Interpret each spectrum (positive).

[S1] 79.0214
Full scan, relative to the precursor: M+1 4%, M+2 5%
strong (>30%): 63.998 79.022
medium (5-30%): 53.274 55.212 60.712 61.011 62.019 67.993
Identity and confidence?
C2H6OS, seen as [M+H]+; assigned to Dimethyl sulfoxide, C[S+](C)[O-]. RT = 171 s Energy setting: 35.
Assigned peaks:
  m/z 61.011 C2H5S+
  m/z 79.022 precursor
Chance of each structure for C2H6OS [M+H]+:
  Dimethyl sulfoxide, C[S+](C)[O-] 0.90
  something else 0.10

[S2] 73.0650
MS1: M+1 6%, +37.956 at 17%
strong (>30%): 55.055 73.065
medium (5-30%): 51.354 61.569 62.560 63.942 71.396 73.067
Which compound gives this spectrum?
The ion is C4H9O+. RT = 172 s Energy setting: 35.
Assigned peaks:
  m/z 55.055 C4H7+
  m/z 73.065 precursor
Chance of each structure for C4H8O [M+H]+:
  2-methylpropanal, CC(C)C=O 0.11
  Butanone, CCC(C)=O 0.06
  Butanal, CCCC=O 0.03
  something else 0.80

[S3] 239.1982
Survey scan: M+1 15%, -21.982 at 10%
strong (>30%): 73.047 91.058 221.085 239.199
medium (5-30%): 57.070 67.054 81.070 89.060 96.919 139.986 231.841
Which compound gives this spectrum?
Likely siloxane background ion. RT = 173 s Energy setting: 35.

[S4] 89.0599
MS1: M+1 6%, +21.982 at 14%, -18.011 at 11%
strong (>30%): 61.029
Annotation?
The ion is C4H9O2+. This scan alone may not settle the call. RT = 173 s Energy setting: 35.
Assigned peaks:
  m/z 61.029 C2H5O2+
Chance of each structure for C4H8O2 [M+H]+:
  Ethyl acetate, CCOC(C)=O 0.27
  something else 0.73

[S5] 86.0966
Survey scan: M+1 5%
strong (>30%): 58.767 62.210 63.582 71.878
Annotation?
The ion is C5H12N+. Possibly formed in the source. Much of the strong signal is not assigned to this ion. RT = 175 s Energy setting: 35.

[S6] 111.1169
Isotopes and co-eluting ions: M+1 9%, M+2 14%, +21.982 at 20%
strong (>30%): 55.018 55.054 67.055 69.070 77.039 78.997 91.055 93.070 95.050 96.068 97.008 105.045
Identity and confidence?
The ion is C8H15+. Much of the strong signal is not assigned to this ion. RT = 176 s Energy setting: 35.

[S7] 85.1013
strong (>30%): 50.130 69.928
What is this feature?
Best ion formula, uncertain: C6H13+. This scan alone may not settle the call. Much of the strong signal is not assigned to this ion. The spectrum may be mixed. RT = 176 s Energy setting: 35.

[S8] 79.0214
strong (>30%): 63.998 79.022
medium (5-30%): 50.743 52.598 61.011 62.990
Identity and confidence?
C2H6OS, seen as [M+H]+; assigned to Dimethyl sulfoxide, C[S+](C)[O-]. RT = 176 s Energy setting: 35.
Assigned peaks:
  m/z 61.011 C2H5S+
  m/z 62.990 CH3OS+
  m/z 79.022 precursor
Chance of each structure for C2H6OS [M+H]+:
  Dimethyl sulfoxide, C[S+](C)[O-] 0.91
  something else 0.09

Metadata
Organism or sample type: Vibrio cholerae
MS platform: Thermo Fusion Orbitrap
Strain: N16961 background
Material: bacterial cells
Method: rp pos
Study: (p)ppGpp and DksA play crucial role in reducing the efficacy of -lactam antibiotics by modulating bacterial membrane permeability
